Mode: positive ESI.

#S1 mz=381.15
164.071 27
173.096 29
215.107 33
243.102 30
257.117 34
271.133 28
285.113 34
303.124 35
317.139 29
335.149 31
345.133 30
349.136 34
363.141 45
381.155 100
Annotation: Likely calcium adduct ion: CaC14H31NO6S+. Eluted at 5.4 min.

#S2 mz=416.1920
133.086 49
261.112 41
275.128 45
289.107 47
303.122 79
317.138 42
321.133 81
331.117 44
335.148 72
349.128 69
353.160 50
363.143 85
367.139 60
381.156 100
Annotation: Fragments with one fitting formula: 133.086 C6H13O3+. Commonly read as 133.086 (polyethylene glycol unit), though other structures fit. Eluted at 5.5 min.

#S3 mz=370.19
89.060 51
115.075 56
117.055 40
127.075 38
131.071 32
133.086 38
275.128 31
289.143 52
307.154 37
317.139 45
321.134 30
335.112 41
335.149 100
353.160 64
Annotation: Fragments with one fitting formula: 133.086 C6H13O3+, 131.071 C6H11O3+, 127.075 C7H11O2+, 117.055 C5H9O3+, 115.075 C6H11O2+, 89.060 C4H9O2+. Commonly read as 133.086 (polyethylene glycol unit), 89.060 (polyethylene glycol unit), though other structures fit. Eluted at 5.5 min.

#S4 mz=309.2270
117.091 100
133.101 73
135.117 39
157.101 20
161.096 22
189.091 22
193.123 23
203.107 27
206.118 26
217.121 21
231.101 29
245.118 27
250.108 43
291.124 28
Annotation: Fragments with one fitting formula: 117.091 C6H13O2+. Eluted at 5.5 min.

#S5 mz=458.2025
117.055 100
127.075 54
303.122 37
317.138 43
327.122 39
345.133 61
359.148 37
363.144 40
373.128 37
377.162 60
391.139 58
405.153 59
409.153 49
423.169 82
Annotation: Fragments with one fitting formula: 127.075 C7H11O2+, 117.055 C5H9O3+. Eluted at 5.5 min.

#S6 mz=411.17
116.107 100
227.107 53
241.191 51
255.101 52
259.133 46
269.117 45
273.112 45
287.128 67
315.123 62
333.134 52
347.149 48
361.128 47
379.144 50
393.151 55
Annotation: Likely calcium adduct ion: CaC16H34NO6Cl+. Eluted at 5.5 min.

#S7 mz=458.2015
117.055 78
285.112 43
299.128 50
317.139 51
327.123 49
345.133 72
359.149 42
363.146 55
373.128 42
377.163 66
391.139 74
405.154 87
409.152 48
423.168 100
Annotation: Fragments with one fitting formula: 117.055 C5H9O3+. Eluted at 5.5 min.

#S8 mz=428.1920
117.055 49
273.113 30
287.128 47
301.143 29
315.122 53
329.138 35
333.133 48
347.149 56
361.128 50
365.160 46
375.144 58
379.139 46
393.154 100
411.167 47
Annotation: Fragments with one fitting formula: 117.055 C5H9O3+. Eluted at 5.6 min.

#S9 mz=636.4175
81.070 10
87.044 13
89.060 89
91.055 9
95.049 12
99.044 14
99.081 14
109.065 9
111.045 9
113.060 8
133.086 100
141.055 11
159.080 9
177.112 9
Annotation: Fragments with one fitting formula: 141.055 C7H9O3+, 133.086 C6H13O3+, 113.060 C6H9O2+, 109.065 C7H9O+, 99.081 C6H11O+, 99.044 C5H7O2+, 95.049 C6H7O+, 91.055 C7H7+, 89.060 C4H9O2+, 87.044 C4H7O2+, 81.070 C6H9+. Commonly read as 133.086 (polyethylene glycol unit), 89.060 (polyethylene glycol unit), though other structures fit. Eluted at 5.6 min.

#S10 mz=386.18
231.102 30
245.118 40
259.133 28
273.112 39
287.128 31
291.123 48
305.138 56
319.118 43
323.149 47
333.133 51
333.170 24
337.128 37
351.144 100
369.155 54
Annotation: No annotation. Eluted at 5.6 min.

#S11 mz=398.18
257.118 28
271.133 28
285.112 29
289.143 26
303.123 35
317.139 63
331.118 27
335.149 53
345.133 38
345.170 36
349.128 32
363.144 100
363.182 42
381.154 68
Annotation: No annotation. Eluted at 5.6 min.

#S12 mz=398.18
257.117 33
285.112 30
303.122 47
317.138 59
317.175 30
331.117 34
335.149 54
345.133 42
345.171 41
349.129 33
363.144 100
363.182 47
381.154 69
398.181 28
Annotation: No confident match or formula. Eluted at 5.7 min.

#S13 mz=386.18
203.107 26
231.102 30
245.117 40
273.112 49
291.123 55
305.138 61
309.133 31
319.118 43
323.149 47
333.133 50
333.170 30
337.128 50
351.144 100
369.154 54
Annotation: Unknown. Eluted at 5.7 min.

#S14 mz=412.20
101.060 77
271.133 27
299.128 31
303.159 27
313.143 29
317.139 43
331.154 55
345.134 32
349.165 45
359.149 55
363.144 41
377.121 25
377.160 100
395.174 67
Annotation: Fragments with one fitting formula: 101.060 C5H9O2+. Eluted at 5.7 min.

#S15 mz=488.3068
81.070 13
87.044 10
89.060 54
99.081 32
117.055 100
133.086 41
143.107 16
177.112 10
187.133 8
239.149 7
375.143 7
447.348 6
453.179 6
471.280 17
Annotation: Fragments with one fitting formula: 143.107 C8H15O2+, 133.086 C6H13O3+, 117.055 C5H9O3+, 99.081 C6H11O+, 89.060 C4H9O2+, 87.044 C4H7O2+, 81.070 C6H9+. Commonly read as 133.086 (polyethylene glycol unit), 89.060 (polyethylene glycol unit), though other structures fit. Eluted at 5.8 min.

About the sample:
Organism listed for the study: Coral reef
Preparation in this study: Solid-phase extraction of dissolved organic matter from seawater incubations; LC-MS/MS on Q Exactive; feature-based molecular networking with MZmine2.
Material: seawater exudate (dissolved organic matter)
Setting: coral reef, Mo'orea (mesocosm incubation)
Data set: IIN - Coral Reef Metabolites Moorea
Repository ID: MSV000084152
